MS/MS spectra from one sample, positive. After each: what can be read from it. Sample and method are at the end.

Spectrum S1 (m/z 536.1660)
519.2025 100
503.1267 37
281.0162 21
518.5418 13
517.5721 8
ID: Reads as siloxane background ion. A better scan would help confirm this. Elutes at 29.4 min.

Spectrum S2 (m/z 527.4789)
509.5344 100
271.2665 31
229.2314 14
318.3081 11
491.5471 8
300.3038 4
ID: Composition C31H63N2O4+; not identified further. A better scan would help confirm this. Much of the strong signal is not assigned to this ion. Elutes at 29.1 min.

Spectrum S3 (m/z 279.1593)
149.0235 100 C8H5O3+
ID: Likely formula C16H22O4 ([M+H]+, ion C16H23O4+). Class: Benzene and substituted derivatives. Elutes at 29.5 min.
Structure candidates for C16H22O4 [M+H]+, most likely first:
  Dibutyl phthalate, CCCCOC(=O)c1ccccc1C(=O)OCCCC (30%)
  Diisobutyl phthalate, CC(C)COC(=O)c1ccccc1C(=O)OCC(C)C (7%)
  MEHP, CCCCC(CC)COC(=O)c1ccccc1C(=O)O (5%)
  other (58%)

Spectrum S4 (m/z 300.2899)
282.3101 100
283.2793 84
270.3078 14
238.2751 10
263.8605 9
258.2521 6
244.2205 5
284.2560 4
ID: Composition C18H38NO2+; not identified further. Much of the strong signal is not assigned to this ion. Elutes at 30.3 min.

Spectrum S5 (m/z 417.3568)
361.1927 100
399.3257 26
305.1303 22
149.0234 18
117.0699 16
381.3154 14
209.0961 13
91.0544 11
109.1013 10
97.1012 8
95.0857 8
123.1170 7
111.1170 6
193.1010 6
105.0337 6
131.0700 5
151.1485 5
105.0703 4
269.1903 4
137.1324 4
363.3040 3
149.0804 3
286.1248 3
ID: By mass alone: 123.1170 C9H15+, 117.0699 C9H9+, 111.1170 C8H15+, 109.1013 C8H13+, 97.1012 C7H13+, 95.0857 C7H11+, 91.0544 C7H7+. Elutes at 29.7 min.

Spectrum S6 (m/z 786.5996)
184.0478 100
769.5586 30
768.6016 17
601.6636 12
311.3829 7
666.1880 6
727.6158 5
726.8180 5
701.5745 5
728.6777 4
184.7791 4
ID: Best ion formula, uncertain: C44H85NO8P+. Elutes at 30.2 min.

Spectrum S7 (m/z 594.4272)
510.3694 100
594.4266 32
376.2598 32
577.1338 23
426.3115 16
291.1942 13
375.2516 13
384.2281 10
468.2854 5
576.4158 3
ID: Tentative formulas, best first: C36H56N3O4+ 0.23. Elutes at 29.4 min.

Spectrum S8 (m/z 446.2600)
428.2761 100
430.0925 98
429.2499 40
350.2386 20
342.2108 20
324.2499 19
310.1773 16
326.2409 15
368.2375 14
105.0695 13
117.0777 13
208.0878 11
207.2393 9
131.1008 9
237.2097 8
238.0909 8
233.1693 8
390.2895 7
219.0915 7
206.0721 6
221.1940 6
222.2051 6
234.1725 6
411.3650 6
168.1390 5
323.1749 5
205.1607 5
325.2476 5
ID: By mass alone: 168.1390 C10H18NO+, 105.0695 C8H9+. Elutes at 29.2 min.

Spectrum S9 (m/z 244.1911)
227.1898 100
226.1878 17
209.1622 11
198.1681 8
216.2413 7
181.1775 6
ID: Composition C13H26NO3+; not identified further. A better scan would help confirm this. Elutes at 29.1 min.

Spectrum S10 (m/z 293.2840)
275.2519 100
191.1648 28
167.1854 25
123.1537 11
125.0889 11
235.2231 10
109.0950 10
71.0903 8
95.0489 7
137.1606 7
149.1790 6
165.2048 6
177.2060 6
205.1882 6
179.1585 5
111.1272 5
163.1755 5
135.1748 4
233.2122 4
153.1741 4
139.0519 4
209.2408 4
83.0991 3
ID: Composition C20H37O+; not identified further. A better scan would help confirm this. Much of the strong signal is not assigned to this ion. Elutes at 29.6 min.

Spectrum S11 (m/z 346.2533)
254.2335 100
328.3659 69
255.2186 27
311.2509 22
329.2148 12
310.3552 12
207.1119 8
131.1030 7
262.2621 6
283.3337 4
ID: Best ion formula, uncertain: C25H32N+. A better scan would help confirm this. Elutes at 30.1 min.

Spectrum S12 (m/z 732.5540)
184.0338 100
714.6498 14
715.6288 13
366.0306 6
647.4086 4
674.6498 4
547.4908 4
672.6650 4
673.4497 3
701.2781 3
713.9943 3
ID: Best ion formula, uncertain: C40H79NO8P+. A better scan would help confirm this. Elutes at 30.1 min.

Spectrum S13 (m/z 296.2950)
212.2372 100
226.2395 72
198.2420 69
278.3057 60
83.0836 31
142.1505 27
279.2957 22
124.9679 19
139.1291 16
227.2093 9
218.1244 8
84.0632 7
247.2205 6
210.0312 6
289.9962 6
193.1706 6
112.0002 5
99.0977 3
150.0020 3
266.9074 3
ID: Best ion formula, uncertain: C19H38NO+. Much of the strong signal is not assigned to this ion. Elutes at 29.2 min.

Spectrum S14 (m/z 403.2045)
403.2036 100 C23H32O4P+ precursor
347.1410 74 C19H24O4P+
291.0784 23 C15H16O4P+
283.2635 5
300.3258 3
146.1177 2
ID: Best ion formula, uncertain: C23H32O4P+. Elutes at 29.5 min.
Structure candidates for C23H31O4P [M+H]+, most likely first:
  Cc1cc2c(c(C(C)(C)C)c1)OP(=O)(O)Oc1c(cc(C)cc1C(C)(C)C)C2 (46%)
  other (54%)

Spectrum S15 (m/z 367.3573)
149.0600 100
109.1014 50 C8H13+
95.0857 45 C7H11+
123.1170 38 C9H15+
97.1015 33 C7H13+
111.1171 31 C8H15+
189.1275 24
137.1329 20 C10H17+
135.1170 20 C10H15+
121.1014 19 C9H13+
149.1328 16 C11H17+
151.1485 15 C11H19+
265.2538 12 C18H33O+
165.1643 12 C12H21+
105.0337 11
125.1325 11 C9H17+
247.2426 10
163.1481 10 C12H19+
191.1802 9 C14H23+
107.0861 9 C8H11+
349.2171 8
91.0544 7 C7H7+
349.3495 7
141.1279 6 C9H17O+
105.0699 6 C8H9+
139.1117 6 C9H15O+
111.0808 6 C7H11O+
117.0699 5
ID: Likely formula C24H46O2 ([M+H]+, ion C24H47O2+). Elutes at 29.7 min.

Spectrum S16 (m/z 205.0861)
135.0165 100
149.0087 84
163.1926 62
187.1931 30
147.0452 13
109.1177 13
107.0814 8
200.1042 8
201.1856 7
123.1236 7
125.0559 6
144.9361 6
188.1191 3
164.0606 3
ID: Best ion formula, uncertain: C12H13O3+. A better scan would help confirm this. Much of the strong signal is not assigned to this ion. Elutes at 29.6 min.

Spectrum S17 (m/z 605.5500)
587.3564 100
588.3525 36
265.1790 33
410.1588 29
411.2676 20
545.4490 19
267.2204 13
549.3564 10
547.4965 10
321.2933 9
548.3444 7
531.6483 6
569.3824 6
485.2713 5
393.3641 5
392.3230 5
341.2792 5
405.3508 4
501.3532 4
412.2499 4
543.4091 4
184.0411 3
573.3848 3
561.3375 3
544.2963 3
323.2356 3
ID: Composition C39H73O4+; not identified further. A better scan would help confirm this. Elutes at 30.0 min.

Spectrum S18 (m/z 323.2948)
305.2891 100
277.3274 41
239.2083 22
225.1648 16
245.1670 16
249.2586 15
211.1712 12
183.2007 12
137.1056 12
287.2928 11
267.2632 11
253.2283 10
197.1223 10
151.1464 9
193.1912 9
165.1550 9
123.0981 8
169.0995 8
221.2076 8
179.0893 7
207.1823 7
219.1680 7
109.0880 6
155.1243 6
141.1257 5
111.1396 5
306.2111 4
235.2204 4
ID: Best ion formula, uncertain: C21H39O2+. A better scan would help confirm this. Much of the strong signal is not assigned to this ion. Elutes at 29.7 min.

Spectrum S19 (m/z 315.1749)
117.0700 100 C9H9+
91.0544 17 C7H7+
ID: Best ion formula, uncertain: C23H23O+. Elutes at 29.2 min.

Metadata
Organism: Homo sapiens
Mass spectrometer: LTQ Orbitrap Velos
Time: 36 h
Method: lipidomics, positive mode, LC-MS/MS, LTQ Orbitrap Velos
Treatment: mock infection
Extract: MPLEx chloroform/methanol, lipid phase
Material: primary human airway epithelial cells
Data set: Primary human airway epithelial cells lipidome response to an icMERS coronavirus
